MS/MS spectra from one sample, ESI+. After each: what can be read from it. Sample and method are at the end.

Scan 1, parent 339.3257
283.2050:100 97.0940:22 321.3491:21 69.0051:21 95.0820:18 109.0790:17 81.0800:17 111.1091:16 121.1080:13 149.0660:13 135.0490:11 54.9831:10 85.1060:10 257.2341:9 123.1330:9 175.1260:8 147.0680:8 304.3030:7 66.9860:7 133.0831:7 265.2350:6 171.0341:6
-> Best ion formula, uncertain: C22H43O2+. Some main peaks are unassigned, so the spectrum may be mixed. tR 19.5 min.

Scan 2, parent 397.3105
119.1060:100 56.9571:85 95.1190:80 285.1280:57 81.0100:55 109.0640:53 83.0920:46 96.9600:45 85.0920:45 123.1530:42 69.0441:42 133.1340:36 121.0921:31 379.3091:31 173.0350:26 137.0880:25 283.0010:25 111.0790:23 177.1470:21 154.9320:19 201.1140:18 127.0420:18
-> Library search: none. No formula scored well. tR 19.5 min.

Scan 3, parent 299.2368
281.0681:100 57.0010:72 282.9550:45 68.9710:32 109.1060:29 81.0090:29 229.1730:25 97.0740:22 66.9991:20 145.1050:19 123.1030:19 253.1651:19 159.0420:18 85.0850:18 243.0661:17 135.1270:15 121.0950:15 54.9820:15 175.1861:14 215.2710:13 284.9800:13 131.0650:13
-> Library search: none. No formula scored well. tR 19.5 min.

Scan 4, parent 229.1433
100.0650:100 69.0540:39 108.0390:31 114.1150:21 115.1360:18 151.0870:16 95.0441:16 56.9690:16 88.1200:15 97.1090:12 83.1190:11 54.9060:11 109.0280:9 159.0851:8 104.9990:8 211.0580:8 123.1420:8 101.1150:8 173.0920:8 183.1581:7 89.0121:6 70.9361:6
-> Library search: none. No formula scored well. tR 19.5 min.

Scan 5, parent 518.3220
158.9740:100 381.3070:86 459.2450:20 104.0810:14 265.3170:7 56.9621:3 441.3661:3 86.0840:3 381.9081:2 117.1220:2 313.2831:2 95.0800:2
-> Best ion formula, uncertain: C24H50NNaO7P+. Another ion of the same compound would help confirm this. tR 19.5 min.

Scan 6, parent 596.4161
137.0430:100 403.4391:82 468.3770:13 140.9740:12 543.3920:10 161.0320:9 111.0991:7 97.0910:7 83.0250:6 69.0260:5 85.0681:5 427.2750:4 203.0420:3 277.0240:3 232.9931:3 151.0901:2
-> Composition C33H58NO8+; not identified further. A better scan would help confirm this. tR 19.5 min.

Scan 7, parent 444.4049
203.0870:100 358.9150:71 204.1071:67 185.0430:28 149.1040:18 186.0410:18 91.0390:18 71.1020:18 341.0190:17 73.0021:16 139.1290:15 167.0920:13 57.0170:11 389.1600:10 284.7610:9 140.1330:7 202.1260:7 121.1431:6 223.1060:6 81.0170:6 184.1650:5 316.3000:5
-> Best ion formula, uncertain: C26H54NO4+. Some main peaks are unassigned, so the spectrum may be mixed. tR 19.5 min.

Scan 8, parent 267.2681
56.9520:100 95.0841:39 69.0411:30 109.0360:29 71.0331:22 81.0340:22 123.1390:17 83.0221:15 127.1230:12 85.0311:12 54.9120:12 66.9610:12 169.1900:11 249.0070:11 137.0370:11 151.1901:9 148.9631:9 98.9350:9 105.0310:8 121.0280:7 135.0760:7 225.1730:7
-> Composition C18H35O+; not identified further. A better scan would help confirm this. Some main peaks are unassigned, so the spectrum may be mixed. tR 19.5 min.

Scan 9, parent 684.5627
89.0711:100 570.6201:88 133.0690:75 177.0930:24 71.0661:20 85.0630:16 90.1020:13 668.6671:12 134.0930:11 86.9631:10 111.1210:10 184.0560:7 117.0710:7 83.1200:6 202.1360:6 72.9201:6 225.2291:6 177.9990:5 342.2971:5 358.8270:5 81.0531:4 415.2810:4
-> Composition C36H78NO10+; not identified further. A better scan would help confirm this. Some main peaks are unassigned, so the spectrum may be mixed. tR 19.5 min.

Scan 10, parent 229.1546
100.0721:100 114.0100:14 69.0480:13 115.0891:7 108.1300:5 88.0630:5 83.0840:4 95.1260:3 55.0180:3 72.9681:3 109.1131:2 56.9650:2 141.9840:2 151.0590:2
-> Best ion formula, uncertain: C11H21N2O3+. A better scan would help confirm this. Some main peaks are unassigned, so the spectrum may be mixed. tR 19.5 min.

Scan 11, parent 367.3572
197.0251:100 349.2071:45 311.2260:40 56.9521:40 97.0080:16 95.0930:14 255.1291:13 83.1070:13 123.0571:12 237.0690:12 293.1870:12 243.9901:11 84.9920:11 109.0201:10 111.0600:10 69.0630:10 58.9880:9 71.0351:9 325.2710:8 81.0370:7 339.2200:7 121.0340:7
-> Best ion formula, uncertain: C24H47O2+. Some main peaks are unassigned, so the spectrum may be mixed. tR 19.5 min.

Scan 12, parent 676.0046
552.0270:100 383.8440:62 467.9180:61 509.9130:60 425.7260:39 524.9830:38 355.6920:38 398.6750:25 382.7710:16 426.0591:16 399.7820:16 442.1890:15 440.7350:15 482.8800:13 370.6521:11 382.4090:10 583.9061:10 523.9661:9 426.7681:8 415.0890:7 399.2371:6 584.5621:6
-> Reads as inorganic or metal-containing ion. tR 19.5 min.

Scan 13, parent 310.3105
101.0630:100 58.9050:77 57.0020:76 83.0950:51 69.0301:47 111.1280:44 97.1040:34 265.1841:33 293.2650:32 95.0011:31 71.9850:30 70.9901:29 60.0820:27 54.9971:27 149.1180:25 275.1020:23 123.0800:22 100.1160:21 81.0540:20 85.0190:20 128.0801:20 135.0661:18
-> Best ion formula, uncertain: C20H40NO+. Another ion of the same compound would help confirm this. Some main peaks are unassigned, so the spectrum may be mixed. tR 19.5 min.

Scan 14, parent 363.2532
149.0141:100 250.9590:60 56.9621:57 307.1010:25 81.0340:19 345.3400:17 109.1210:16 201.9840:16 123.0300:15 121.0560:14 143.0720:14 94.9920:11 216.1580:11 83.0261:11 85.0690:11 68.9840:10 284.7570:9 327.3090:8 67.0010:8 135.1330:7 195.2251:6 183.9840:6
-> Best ion formula, uncertain: C22H35O4+. Some main peaks are unassigned, so the spectrum may be mixed. tR 19.5 min.

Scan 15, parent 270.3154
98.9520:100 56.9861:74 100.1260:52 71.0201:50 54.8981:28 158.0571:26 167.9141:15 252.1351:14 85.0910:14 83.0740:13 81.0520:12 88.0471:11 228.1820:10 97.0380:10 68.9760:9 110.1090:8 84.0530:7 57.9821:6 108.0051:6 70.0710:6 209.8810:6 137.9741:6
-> Best ion formula, uncertain: C18H40N+. Some main peaks are unassigned, so the spectrum may be mixed. tR 19.5 min.

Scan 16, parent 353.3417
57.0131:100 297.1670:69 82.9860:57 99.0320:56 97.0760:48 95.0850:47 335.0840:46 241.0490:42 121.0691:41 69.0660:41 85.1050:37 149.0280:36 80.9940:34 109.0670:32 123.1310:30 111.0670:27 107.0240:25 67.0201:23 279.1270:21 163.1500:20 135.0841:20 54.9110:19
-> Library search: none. No formula scored well. tR 19.5 min.

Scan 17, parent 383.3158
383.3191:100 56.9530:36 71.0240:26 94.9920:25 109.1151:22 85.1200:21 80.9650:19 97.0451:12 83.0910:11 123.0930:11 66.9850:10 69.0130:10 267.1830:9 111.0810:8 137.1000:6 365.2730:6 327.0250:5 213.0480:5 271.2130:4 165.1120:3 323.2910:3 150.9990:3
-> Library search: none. No formula scored well. tR 19.5 min.

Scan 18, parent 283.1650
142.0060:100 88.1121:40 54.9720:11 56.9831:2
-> Best ion formula, uncertain: C14H23N2O4+. A better scan would help confirm this. tR 19.5 min.

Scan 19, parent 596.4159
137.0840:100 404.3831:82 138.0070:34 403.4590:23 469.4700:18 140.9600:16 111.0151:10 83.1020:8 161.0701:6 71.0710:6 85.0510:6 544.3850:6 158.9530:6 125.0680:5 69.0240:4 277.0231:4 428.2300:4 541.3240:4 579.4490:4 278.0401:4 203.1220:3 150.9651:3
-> Composition C33H58NO8+; not identified further. A better scan would help confirm this. tR 19.5 min.

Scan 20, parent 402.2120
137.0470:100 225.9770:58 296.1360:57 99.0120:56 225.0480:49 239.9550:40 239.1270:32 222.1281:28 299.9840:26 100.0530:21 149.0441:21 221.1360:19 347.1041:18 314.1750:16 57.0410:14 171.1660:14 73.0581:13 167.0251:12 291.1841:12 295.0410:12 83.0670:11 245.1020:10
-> Reads as siloxane background ion. A better scan would help confirm this. tR 19.5 min.

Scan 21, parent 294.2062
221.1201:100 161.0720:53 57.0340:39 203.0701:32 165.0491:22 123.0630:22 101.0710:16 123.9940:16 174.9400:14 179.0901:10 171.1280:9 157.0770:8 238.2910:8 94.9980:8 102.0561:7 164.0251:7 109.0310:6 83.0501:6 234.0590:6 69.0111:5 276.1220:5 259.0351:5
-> Best ion formula, uncertain: C17H28NO3+. Some main peaks are unassigned, so the spectrum may be mixed. tR 19.5 min.

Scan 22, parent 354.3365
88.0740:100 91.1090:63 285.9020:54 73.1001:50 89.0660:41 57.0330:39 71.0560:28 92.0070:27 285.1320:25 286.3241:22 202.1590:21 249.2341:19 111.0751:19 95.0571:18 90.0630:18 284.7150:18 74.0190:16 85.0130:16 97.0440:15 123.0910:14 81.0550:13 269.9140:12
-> Composition C22H44NO2+; not identified further. A better scan would help confirm this. Some main peaks are unassigned, so the spectrum may be mixed. tR 19.5 min.

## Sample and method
Sample origin: Homo sapiens
MS platform: Orbitrap Eclipse
Preparation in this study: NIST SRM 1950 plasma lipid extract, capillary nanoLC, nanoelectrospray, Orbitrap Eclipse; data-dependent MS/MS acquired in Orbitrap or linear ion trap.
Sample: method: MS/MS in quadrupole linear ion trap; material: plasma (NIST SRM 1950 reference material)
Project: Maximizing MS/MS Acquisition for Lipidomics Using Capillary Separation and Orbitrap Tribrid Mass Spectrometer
